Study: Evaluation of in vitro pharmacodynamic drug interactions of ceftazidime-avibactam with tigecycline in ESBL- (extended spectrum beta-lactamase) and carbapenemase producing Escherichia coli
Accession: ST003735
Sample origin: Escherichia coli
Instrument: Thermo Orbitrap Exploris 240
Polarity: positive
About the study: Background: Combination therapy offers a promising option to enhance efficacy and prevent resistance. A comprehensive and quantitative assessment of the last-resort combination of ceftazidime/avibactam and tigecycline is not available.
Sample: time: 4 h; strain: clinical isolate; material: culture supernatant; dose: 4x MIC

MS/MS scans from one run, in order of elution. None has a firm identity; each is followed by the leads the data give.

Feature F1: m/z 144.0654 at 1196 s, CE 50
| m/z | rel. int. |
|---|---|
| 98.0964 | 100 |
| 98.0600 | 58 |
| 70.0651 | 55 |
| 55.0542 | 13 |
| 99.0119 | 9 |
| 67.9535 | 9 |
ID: Ion C6H10NO3+, likely [M+H]+ of C6H9NO3; structure open. Estimated probability 0.75. The spectrum may be mixed.
Annotated peaks: m/z 55.0542 C4H7+; m/z 70.0651 C4H8N+; m/z 98.0600 C5H8NO+

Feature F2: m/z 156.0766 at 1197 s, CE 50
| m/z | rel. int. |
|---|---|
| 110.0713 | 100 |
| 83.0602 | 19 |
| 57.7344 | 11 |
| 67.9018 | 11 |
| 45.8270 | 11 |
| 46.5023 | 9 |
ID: Ion C6H10N3O2+, likely [M+H]+ of C6H9N3O2; structure open. Estimated probability 0.83.
Possible structures for C6H9N3O2 [M+H]+ (probability): histidine, NC(Cc1c[nH]cn1)C(=O)O, p=0.37; something else, p=0.63
Annotated peaks: m/z 83.0602 C4H7N2+; m/z 110.0713 C5H8N3+

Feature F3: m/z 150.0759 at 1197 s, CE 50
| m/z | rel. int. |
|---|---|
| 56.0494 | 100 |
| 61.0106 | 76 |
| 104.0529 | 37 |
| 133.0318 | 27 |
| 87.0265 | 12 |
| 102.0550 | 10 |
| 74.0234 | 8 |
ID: Ion C5H12NO4+, likely [M+H]+ of C5H11NO4; structure open. Some main peaks are unassigned, so the spectrum may be mixed. The spectrum may be mixed.

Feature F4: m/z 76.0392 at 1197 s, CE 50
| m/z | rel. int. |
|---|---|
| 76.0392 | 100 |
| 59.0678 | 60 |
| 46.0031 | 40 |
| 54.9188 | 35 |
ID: Tentative composition C2H6NO2+.

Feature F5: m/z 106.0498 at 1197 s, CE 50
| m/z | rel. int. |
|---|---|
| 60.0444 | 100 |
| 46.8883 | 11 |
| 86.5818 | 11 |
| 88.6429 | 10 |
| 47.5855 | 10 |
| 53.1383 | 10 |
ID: Ion C3H8NO3+, likely [M+H]+ of C3H7NO3; structure open. Class: Carboxylic acids and derivatives. This scan alone may not settle the call. Estimated probability 0.78.
Possible structures for C3H7NO3 [M+H]+ (probability): SERINE, NC(CO)C(=O)O, p=0.31; something else, p=0.69
Annotated peaks: m/z 60.0444 C2H6NO+

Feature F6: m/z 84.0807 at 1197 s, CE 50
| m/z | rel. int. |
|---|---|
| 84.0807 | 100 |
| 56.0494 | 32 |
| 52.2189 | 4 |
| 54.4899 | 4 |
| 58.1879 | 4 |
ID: Ion formula C5H10N+; adduct and structure open. This scan alone may not settle the call. Estimated probability 0.98.
Possible structures for C5H9N [M+H]+ (probability): Pentanenitrile, CCCCC#N, p=0.09; 2-Methylbutyronitrile, CCC(C)C#N, p=0.05; something else, p=0.86
Annotated peaks: m/z 56.0494 C3H6N+; m/z 84.0807 C5H10N+ precursor

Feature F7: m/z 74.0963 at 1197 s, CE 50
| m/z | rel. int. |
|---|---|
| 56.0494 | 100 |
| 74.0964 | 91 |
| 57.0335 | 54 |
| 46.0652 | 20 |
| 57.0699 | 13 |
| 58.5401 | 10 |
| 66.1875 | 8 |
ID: Ion C4H12N+, likely [M+H]+ of C4H11N; structure open. The spectrum may be mixed.

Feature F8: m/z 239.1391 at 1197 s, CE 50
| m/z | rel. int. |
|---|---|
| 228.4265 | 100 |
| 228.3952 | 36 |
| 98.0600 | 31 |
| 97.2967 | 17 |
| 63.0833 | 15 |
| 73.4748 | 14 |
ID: Ion formula C12H19N2O3+; adduct and structure open. This scan alone may not settle the call. Some main peaks are unassigned, so the spectrum may be mixed.

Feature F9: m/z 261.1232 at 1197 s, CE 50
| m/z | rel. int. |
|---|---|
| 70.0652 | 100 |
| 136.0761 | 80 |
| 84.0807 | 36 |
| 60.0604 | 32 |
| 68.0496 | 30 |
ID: [M+H]+ of C14H16N2O3; a weak lead is cyclo(tyrosyl-prolyl), O=C1NC(Cc2ccc(O)cc2)C(=O)N2CCCC12 or something close to it. Estimated probability 0.53.
Possible structures for C14H16N2O3 [M+H]+ (probability): cyclo(tyrosyl-prolyl), O=C1NC(Cc2ccc(O)cc2)C(=O)N2CCCC12, p=0.37; something else, p=0.63
Annotated peaks: m/z 68.0496 C4H6N+; m/z 70.0652 C4H8N+; m/z 84.0807 C5H10N+; m/z 136.0761 C8H10NO+

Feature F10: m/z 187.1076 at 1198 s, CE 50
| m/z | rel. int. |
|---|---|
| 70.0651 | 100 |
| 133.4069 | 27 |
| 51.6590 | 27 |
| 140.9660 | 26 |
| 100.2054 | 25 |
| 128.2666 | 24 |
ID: Ion formula C8H15N2O3+; adduct and structure open. This scan alone may not settle the call. Some main peaks are unassigned, so the spectrum may be mixed.

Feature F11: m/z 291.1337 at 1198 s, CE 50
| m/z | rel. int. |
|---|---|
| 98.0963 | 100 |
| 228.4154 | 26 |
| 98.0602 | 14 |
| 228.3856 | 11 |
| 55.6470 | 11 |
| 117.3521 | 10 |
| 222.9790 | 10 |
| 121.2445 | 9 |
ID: Ion formula C15H19N2O4+; adduct and structure open. Estimated probability 0.94. The spectrum may be mixed.
Annotated peaks: m/z 98.0602 C5H8NO+; m/z 98.0963 C6H12N+

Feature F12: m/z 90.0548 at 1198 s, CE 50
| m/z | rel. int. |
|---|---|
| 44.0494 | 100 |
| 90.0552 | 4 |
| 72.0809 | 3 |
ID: [M+H]+ of C3H7NO2; best candidate, uncertain: Alanine, CC(N)C(=O)O. Class: Carboxylic acids and derivatives. Estimated probability 0.51.
Possible structures for C3H7NO2 [M+H]+ (probability): Alanine, CC(N)C(=O)O, p=0.51; Sarcosine, CNCC(=O)O, p=0.13; something else, p=0.36
Annotated peaks: m/z 44.0494 C2H6N+; m/z 90.0552 C3H8NO2+ precursor

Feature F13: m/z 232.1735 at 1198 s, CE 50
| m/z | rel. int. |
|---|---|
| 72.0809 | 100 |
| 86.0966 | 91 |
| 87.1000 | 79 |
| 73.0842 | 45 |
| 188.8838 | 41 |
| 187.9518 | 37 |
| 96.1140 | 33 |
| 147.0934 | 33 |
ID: Ion formula C11H23N2O3+; adduct and structure open. What was isolated is the M+1 isotope of that ion.

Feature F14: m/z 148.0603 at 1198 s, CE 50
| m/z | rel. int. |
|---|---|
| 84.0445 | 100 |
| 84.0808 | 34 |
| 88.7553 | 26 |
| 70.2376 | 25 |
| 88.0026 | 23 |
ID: Ion C5H10NO4+, likely [M+H]+ of C5H9NO4; structure open. Estimated probability 0.85. The spectrum may be mixed.
Possible structures for C5H9NO4 [M+H]+ (probability): glutamic acid, NC(CCC(=O)O)C(=O)O, p=0.43; 4-Hydroxyglutamate semialdehyde, NC(CC(O)C=O)C(=O)O, p=0.07; something else, p=0.50
Annotated peaks: m/z 84.0445 C4H6NO+; m/z 88.0026 C2H2NO3+

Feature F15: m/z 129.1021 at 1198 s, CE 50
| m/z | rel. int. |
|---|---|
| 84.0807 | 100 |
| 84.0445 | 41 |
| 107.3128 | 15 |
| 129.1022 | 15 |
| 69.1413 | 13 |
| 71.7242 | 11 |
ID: Ion C6H13N2O+, likely [M+H]+ of C6H12N2O; structure open. Estimated probability 0.70.
Annotated peaks: m/z 84.0445 C4H6NO+; m/z 84.0807 C5H10N+; m/z 129.1022 C6H13N2O+ precursor

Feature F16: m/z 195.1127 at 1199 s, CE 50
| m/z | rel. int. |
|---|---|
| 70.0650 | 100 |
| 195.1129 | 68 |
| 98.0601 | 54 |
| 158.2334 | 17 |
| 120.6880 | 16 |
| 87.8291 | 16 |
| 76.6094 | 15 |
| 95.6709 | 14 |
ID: Ion formula C10H15N2O2+; adduct and structure open. Estimated probability 1.00. The spectrum may be mixed.
Annotated peaks: m/z 70.0650 C4H8N+; m/z 98.0601 C5H8NO+; m/z 195.1129 C10H15N2O2+ precursor
